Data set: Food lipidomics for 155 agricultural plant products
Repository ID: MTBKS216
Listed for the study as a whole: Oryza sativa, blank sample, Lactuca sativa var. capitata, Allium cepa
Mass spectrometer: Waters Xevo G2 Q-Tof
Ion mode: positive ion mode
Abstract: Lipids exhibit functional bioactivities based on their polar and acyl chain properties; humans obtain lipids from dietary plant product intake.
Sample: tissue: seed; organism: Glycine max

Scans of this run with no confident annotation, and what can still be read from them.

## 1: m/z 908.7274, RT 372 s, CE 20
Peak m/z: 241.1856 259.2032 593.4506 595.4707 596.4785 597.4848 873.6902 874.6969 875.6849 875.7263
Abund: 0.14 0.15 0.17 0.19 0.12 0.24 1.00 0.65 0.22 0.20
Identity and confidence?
Composition C57H98NO7+; not identified further. A better scan would help confirm this.

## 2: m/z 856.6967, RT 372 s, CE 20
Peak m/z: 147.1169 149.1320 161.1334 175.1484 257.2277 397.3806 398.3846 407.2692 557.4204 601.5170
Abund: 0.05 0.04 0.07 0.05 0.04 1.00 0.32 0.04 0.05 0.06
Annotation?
[M+NH4]+ of C53H90O7; a weak lead is CCCCCC=CCC=CCCCCCCCC(=O)OCC1OC(OC2CCC3(C)C(=CCC4C3CCC3(C)C(C(C)CCC(CC)C(C)C)CCC43)C2)C(O)C(O)C1O or something close to it. Likely class: Steroids and steroid derivatives. Estimated probability 0.62.
Peaks: 147.1169 = C11H15+; 149.1320 = C11H17+; 161.1334 = C12H17+; 175.1484 = C13H19+; 257.2277 = C19H29+; 397.3806 = C29H49+; 557.4204 = C35H57O5+; 601.5170 = C39H69O4+
Candidates for C53H90O7 [M+NH4]+, with the chance of each: 0.62 CCCCCC=CCC=CCCCCCCCC(=O)OCC1OC(OC2CCC3(C)C(=CCC4C3CCC3(C)C(C(C)CCC(CC)C(C)C)CCC43)C2)C(O)C(O)C1O; 0.09 CCCCCC=CCC=CCCCCCCCC(=O)OC1C(O)C(CO)OC(OC2CCC3(C)C(=CCC4C3CCC3(C)C(C(C)CCC(CC)C(C)C)CCC43)C2)C1O; 0.29 not listed

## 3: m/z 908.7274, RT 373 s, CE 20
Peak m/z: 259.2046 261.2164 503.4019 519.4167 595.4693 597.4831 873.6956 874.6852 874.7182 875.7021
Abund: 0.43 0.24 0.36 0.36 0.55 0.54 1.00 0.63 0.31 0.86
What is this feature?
Composition C57H98NO7+; not identified further. Likely class: Glycerolipids. A better scan would help confirm this. Estimated probability 0.90.
Peaks: 259.2046 = C18H27O+; 519.4167 = C36H55O2+; 595.4693 = C39H63O4+; 873.6956 = C57H93O6+ (loss of H2O + NH3); 875.7021 = C56H93NO6+•

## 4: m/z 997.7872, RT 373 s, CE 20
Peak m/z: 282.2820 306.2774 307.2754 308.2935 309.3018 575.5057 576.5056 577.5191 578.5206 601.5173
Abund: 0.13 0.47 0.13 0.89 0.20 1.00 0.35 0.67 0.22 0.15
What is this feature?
[M+NH4]+ of C57H106NO9P; a weak lead is CCCC=CCC=CCCCCCCCC(=O)OC(COC(=O)CCCCCCCCCCCCCCCCC)COP(=O)(O)OCCNC(=O)CCCCCCCCCC=CCCCCCC or something close to it. Another ion of the same compound would help confirm this. Estimated probability 0.50.
Peaks: 306.2774 = C20H36NO+; 308.2935 = C20H38NO+

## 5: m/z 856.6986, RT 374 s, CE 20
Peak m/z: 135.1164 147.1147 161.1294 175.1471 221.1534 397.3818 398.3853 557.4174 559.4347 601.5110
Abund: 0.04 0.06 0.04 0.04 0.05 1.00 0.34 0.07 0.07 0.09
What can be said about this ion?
[M+NH4]+ of C53H90O7; a weak lead is CCCCCC=CCC=CCCCCCCCC(=O)OCC1OC(OC2CCC3(C)C(=CCC4C3CCC3(C)C(C(C)CCC(CC)C(C)C)CCC43)C2)C(O)C(O)C1O or something close to it. Likely class: Steroids and steroid derivatives. Estimated probability 0.62.
Peaks: 221.1534 = C14H21O2+; 397.3818 = C29H49+; 557.4174 = C35H57O5+; 559.4347 = C35H59O5+
Candidates for C53H90O7 [M+NH4]+, with the chance of each: 0.62 CCCCCC=CCC=CCCCCCCCC(=O)OCC1OC(OC2CCC3(C)C(=CCC4C3CCC3(C)C(C(C)CCC(CC)C(C)C)CCC43)C2)C(O)C(O)C1O; 0.09 CCCCCC=CCC=CCCCCCCCC(=O)OC1C(O)C(CO)OC(OC2CCC3(C)C(=CCC4C3CCC3(C)C(C(C)CCC(CC)C(C)C)CCC43)C2)C1O; 0.29 not listed

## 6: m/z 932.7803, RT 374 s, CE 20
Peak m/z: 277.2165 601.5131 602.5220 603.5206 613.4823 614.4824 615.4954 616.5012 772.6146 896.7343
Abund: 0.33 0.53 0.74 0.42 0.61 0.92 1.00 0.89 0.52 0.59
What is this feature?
Composition C57H104NO8+; not identified further. The selected precursor is its M+2 isotope peak.

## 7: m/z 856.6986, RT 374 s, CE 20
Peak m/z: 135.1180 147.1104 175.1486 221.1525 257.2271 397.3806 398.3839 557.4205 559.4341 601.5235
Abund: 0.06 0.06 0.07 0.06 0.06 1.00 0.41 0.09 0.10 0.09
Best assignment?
[M+NH4]+ of C53H90O7; a weak lead is CCCCCC=CCC=CCCCCCCCC(=O)OCC1OC(OC2CCC3(C)C(=CCC4C3CCC3(C)C(C(C)CCC(CC)C(C)C)CCC43)C2)C(O)C(O)C1O or something close to it. Likely class: Steroids and steroid derivatives. Estimated probability 0.61.
Peaks: 175.1486 = C13H19+; 221.1525 = C14H21O2+; 257.2271 = C19H29+; 397.3806 = C29H49+; 557.4205 = C35H57O5+; 559.4341 = C35H59O5+
Candidates for C53H90O7 [M+NH4]+, with the chance of each: 0.61 CCCCCC=CCC=CCCCCCCCC(=O)OCC1OC(OC2CCC3(C)C(=CCC4C3CCC3(C)C(C(C)CCC(CC)C(C)C)CCC43)C2)C(O)C(O)C1O; 0.09 CCCCCC=CCC=CCCCCCCCC(=O)OC1C(O)C(CO)OC(OC2CCC3(C)C(=CCC4C3CCC3(C)C(C(C)CCC(CC)C(C)C)CCC43)C2)C1O; 0.30 not listed

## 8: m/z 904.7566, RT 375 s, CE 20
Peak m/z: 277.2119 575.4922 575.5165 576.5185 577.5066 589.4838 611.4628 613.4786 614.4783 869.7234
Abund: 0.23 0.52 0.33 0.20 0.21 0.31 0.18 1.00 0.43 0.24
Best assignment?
Composition C55H102NO8+; not identified further.

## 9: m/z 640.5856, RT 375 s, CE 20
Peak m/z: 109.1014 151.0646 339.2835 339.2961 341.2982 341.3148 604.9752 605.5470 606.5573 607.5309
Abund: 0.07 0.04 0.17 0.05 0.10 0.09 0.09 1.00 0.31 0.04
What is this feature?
Best ion formula, uncertain: C39H78NO5+. This spectrum alone may not be enough to confirm it. Estimated probability 0.76.
Peaks: 109.1014 = C8H13+; 605.5470 = C39H73O4+ (loss of H2O + NH3)

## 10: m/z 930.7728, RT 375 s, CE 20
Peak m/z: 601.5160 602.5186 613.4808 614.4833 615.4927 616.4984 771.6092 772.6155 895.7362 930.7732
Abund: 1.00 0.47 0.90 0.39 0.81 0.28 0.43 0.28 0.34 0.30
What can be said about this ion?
Composition C57H104NO8+; not identified further. A better scan would help confirm this. Estimated probability 0.95.
Peaks: 601.5160 = C39H69O4+; 613.4808 = C39H65O5+; 771.6092 = C48H83O7+ (loss of C9H21NO); 895.7362 = C57H99O7+ (loss of H2O + NH3); 930.7732 = C57H104NO8+ precursor

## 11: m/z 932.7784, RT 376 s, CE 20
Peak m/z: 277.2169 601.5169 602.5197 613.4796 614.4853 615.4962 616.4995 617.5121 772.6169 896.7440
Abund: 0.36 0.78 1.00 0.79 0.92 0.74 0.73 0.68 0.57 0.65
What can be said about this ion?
Composition C57H104NO8+; not identified further. Likely class: Glycerolipids. The selected precursor is its M+2 isotope peak. Estimated probability 0.95.

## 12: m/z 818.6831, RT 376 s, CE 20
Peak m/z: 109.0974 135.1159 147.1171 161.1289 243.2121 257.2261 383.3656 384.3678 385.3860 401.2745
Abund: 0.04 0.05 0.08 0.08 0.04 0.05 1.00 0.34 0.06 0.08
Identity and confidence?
[M+NH4]+ of C50H88O7; a weak lead is CCCCCCCCCCCCCCCC(=O)OCC1OC(OC2CCC3(C)C(=CCC4C3CCC3(C)C(C(C)CCC(C)C(C)C)CCC43)C2)C(O)C(O)C1O or something close to it. Estimated probability 0.54.
Peaks: 147.1171 = C11H15+; 243.2121 = C18H27+; 257.2261 = C19H29+; 383.3656 = C28H47+
Candidates for C50H88O7 [M+NH4]+, with the chance of each: 0.54 CCCCCCCCCCCCCCCC(=O)OCC1OC(OC2CCC3(C)C(=CCC4C3CCC3(C)C(C(C)CCC(C)C(C)C)CCC43)C2)C(O)C(O)C1O; 0.46 not listed

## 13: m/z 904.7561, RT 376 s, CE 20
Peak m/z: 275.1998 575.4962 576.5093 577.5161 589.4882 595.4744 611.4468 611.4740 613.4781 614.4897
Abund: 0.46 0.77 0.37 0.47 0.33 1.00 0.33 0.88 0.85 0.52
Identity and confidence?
Composition C55H102NO8+; not identified further. A better scan would help confirm this.

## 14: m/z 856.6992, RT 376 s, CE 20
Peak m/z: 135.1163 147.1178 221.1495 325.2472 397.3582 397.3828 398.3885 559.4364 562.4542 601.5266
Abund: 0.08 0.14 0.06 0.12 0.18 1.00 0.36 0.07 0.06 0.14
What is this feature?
[M+NH4]+ of C53H90O7; a weak lead is CCCCCCC=CCC=CCCCCCCCC(=O)OCC1OC(OC2CCC3(C)C(=CCC4C3CCC3(C)C(C(C)CCC(C)C(C)C)CCC43)C2)C(O)C(O)C1O or something close to it. Estimated probability 0.51.
Peaks: 147.1178 = C11H15+; 397.3828 = C29H49+; 559.4364 = C35H59O5+
Candidates for C53H90O7 [M+NH4]+, with the chance of each: 0.30 CCCCCC=CCC=CCCCCCCCC(=O)OCC1OC(OC2CCC3(C)C(=CCC4C3CCC3(C)C(C(C)CCC(CC)C(C)C)CCC43)C2)C(O)C(O)C1O; 0.09 CCCCCC=CCC=CCCCCCCCC(=O)OC1C(O)C(CO)OC(OC2CCC3(C)C(=CCC4C3CCC3(C)C(C(C)CCC(CC)C(C)C)CCC43)C2)C1O; 0.09 CCCCCCC=CCC=CCCCCCCCC(=O)OCC1OC(OC2CCC3(C)C(=CCC4C3CCC3(C)C(C(C)CCC(C)C(C)C)CCC43)C2)C(O)C(O)C1O; 0.52 not listed

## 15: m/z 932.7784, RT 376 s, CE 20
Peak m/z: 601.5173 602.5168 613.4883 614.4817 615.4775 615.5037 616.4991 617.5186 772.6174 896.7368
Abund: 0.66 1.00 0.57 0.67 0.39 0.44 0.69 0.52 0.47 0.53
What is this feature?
Composition C57H104NO8+; not identified further. Likely class: Glycerolipids. The selected precursor is its M+2 isotope peak. Estimated probability 0.93.

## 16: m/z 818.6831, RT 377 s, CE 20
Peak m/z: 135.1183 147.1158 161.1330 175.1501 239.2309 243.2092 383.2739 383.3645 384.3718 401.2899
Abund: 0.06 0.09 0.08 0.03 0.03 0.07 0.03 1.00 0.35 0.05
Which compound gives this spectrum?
Composition C50H92NO7+; not identified further. A better scan would help confirm this.

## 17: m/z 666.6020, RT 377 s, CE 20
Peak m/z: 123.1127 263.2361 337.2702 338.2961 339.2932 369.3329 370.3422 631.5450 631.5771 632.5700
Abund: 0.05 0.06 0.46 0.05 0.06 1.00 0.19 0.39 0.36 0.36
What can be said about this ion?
Composition C41H80NO5+; not identified further. A better scan would help confirm this.

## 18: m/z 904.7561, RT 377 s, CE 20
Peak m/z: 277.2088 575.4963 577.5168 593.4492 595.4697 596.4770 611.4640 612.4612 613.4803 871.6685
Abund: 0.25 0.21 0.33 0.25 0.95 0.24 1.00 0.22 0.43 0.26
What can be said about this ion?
Composition C55H102NO8+; not identified further. A better scan would help confirm this. Some main peaks are unassigned, so the spectrum may be mixed.

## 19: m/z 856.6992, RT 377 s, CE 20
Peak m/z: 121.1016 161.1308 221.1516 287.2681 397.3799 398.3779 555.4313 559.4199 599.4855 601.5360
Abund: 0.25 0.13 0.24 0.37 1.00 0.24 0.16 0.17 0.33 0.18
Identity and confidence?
Composition C53H94NO7+; not identified further. A better scan would help confirm this.

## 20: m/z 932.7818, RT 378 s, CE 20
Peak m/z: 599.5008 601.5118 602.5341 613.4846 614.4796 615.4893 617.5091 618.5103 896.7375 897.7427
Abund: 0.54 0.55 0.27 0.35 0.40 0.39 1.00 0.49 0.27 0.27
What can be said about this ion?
Best ion formula, uncertain: C57H106NO8+. A better scan would help confirm this.

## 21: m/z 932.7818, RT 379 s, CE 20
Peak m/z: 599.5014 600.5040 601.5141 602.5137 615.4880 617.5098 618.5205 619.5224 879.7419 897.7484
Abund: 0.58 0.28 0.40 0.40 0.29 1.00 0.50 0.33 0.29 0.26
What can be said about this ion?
Best ion formula, uncertain: C57H106NO8+. A better scan would help confirm this.

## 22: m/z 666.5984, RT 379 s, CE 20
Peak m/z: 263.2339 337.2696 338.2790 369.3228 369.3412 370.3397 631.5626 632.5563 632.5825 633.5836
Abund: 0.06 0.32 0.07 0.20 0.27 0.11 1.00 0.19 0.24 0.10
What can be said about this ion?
Composition C41H80NO5+; not identified further. A better scan would help confirm this.

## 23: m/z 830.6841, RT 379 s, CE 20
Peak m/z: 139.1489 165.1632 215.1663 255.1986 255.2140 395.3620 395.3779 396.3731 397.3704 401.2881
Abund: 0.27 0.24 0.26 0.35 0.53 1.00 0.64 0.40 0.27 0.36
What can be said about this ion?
Composition C51H92NO7+; not identified further. Likely class: Steroids and steroid derivatives. Estimated probability 0.96.
Peaks: 139.1489 = C10H19+; 165.1632 = C12H21+; 215.1663 = C15H21N+•; 255.1986 = C18H25N+•; 396.3731 = C29H48+•; 397.3704 = C28H47N+•; 401.2881 = C22H41O6+

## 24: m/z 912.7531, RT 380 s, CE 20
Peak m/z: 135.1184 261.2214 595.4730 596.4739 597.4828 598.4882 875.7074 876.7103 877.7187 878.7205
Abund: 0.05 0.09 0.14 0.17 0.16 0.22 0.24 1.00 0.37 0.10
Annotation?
Composition C57H100NO7+; not identified further. Likely class: Glycerolipids. The selected precursor is its M+2 isotope peak. Estimated probability 0.92.

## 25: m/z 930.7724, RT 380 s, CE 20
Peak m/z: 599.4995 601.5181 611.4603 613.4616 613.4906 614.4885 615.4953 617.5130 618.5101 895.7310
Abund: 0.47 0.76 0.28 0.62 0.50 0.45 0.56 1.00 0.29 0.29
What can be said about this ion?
Best ion formula, uncertain: C57H104NO8+. Likely class: Glycerolipids. Estimated probability 0.80.
Peaks: 601.5181 = C39H69O4+; 614.4885 = C39H66O5+•; 615.4953 = C39H67O5+; 617.5130 = C39H69O5+; 618.5101 = C38H68NO5+

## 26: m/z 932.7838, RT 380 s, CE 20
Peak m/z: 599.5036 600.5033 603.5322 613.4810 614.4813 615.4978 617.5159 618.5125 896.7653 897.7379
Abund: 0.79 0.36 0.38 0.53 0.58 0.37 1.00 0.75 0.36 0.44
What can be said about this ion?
Composition C57H106NO8+; not identified further. Likely class: Glycerolipids. A better scan would help confirm this. Estimated probability 0.91.
Peaks: 599.5036 = C39H67O4+; 603.5322 = C39H71O4+; 615.4978 = C39H67O5+; 617.5159 = C39H69O5+; 618.5125 = C38H68NO5+; 896.7653 = C57H102NO6+ (loss of 2 H2O)

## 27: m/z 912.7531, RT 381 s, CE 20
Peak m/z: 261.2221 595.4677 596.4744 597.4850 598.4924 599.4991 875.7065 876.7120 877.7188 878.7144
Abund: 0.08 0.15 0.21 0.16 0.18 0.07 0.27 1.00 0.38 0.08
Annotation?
Composition C57H100NO7+; not identified further. The selected precursor is its M+2 isotope peak. Estimated probability 0.91.

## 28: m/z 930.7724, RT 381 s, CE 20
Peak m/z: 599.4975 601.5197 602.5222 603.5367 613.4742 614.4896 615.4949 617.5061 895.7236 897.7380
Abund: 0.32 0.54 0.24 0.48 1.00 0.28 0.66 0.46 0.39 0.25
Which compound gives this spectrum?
Best ion formula, uncertain: C57H104NO8+. Estimated probability 0.76.
Peaks: 601.5197 = C39H69O4+; 603.5367 = C39H71O4+; 614.4896 = C39H66O5+•; 615.4949 = C39H67O5+; 897.7380 = C56H99NO7+•

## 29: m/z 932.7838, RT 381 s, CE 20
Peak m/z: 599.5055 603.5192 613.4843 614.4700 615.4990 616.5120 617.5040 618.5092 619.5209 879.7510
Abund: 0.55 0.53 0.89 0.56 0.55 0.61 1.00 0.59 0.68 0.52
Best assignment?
Best ion formula, uncertain: C57H106NO8+. A better scan would help confirm this. Estimated probability 0.75.
Peaks: 599.5055 = C39H67O4+; 603.5192 = C35H71O7+; 615.4990 = C39H67O5+; 616.5120 = C35H70NO7+; 617.5040 = C38H67NO5+•; 618.5092 = C38H68NO5+; 619.5209 = C38H69NO5+•; 879.7510 = C53H101NO8+•

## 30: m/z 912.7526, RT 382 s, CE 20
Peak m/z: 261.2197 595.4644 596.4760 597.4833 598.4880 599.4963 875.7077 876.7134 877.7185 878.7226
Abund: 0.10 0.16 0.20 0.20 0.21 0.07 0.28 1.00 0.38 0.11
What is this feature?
Composition C57H100NO7+; not identified further. The selected precursor is its M+2 isotope peak.

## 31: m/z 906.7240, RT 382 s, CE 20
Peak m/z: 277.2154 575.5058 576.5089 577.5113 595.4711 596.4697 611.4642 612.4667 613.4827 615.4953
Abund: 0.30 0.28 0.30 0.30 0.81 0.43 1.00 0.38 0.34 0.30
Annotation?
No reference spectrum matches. No confident formula.

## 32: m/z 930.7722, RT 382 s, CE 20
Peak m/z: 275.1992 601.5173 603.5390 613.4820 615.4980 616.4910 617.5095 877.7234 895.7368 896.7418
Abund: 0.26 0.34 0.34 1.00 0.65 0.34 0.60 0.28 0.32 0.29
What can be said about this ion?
Best ion formula, uncertain: C57H104NO8+. Estimated probability 0.85.
Peaks: 275.1992 = C18H27O2+; 601.5173 = C39H69O4+; 613.4820 = C39H65O5+; 615.4980 = C39H67O5+; 877.7234 = C57H97O6+ (loss of 2 H2O + NH3); 895.7368 = C57H99O7+ (loss of H2O + NH3); 896.7418 = C57H100O7+•

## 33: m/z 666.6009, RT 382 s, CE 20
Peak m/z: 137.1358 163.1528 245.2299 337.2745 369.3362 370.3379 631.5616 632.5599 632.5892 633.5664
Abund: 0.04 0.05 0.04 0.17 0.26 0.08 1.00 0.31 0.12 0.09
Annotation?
Composition C41H80NO5+; not identified further. A better scan would help confirm this.

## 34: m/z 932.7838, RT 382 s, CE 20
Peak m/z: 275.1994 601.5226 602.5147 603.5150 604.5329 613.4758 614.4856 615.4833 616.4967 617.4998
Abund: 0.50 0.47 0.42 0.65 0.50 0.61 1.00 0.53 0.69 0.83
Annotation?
Best ion formula, uncertain: C57H104NO8+. The selected precursor is its M+2 isotope peak. Estimated probability 0.77.
